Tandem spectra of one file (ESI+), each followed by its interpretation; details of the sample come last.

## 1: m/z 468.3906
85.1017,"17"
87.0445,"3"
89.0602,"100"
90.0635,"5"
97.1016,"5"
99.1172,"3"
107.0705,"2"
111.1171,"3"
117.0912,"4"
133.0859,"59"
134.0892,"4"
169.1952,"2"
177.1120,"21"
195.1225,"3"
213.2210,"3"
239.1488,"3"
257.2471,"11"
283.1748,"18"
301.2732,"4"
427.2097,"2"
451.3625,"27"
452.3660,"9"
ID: Ion C24H54NO7+, likely [M+NH4]+ of C24H50O7; structure open. (p = 0.81). RT = 7.8 min.
Possible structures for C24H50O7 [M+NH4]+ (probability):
- Hexaethylene glycol monododecyl ether, CCCCCCCCCCCCOCCOCCOCCOCCOCCOCCO: 20%
- CCCCCCCCCCC(C)OCCOCCOCCOCCOCCOCCO (in silico): 5%
- none of these: 75%
Fragment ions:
- m/z 85.1017 C6H13+
- m/z 97.1016 C7H13+
- m/z 117.0912 C6H13O2+
- m/z 257.2471 C16H33O2+
- m/z 283.1748 C12H27O7+ (loss of C12H27N)
- m/z 451.3625 C24H51O7+ (loss of NH3)

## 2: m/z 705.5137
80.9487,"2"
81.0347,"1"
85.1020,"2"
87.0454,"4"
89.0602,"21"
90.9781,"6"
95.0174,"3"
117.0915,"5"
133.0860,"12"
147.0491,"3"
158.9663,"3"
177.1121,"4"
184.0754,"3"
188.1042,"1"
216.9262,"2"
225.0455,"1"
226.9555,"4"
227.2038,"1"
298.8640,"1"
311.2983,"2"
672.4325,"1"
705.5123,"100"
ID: Low-mass fragments fit 117.0915 C6H13O2+, 89.0602 C4H9O2+. Commonly read as 89.0602 (polyethylene glycol unit), though other structures fit. Formula: undetermined. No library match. RT = 7.8 min

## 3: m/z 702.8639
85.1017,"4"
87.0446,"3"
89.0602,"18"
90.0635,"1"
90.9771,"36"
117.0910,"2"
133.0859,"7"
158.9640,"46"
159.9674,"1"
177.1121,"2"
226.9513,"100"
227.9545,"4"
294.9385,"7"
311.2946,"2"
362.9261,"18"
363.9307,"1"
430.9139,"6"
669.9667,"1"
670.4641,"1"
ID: Low-mass fragments fit 89.0602 C4H9O2+. Commonly read as 89.0602 (polyethylene glycol unit), though other structures fit. Formula: undetermined. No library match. RT = 7.8 min

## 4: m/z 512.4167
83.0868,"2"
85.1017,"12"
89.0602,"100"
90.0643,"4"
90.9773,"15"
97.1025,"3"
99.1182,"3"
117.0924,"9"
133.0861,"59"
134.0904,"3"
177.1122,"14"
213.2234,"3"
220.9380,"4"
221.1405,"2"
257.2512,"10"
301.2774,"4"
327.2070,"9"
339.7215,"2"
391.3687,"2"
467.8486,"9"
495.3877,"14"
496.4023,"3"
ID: Ion C26H58NO8+, likely [M+NH4]+ of C26H54O8; structure open. Likely class: Organooxygen compounds. This scan alone may not settle the call. (p = 0.87). RT = 7.8 min.
Possible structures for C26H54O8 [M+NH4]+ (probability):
- Dodecylheptaglycol, CCCCCCCCCCCCOCCOCCOCCOCCOCCOCCOCCO: 27%
- CCCCCCCCCCC(C)OCCOCCOCCOCCOCCOCCOCCO (in silico): 4%
- none of these: 69%
Fragment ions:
- m/z 85.1017 C6H13+
- m/z 89.0602 C4H9O2+
- m/z 177.1122 C8H17O4+

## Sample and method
Source given for the study: environmental samples
Mass spectrometer: Q-Exactive
Preparation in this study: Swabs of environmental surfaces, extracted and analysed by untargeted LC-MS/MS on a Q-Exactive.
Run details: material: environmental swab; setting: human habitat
Data set: MS Human Habitat Group 2
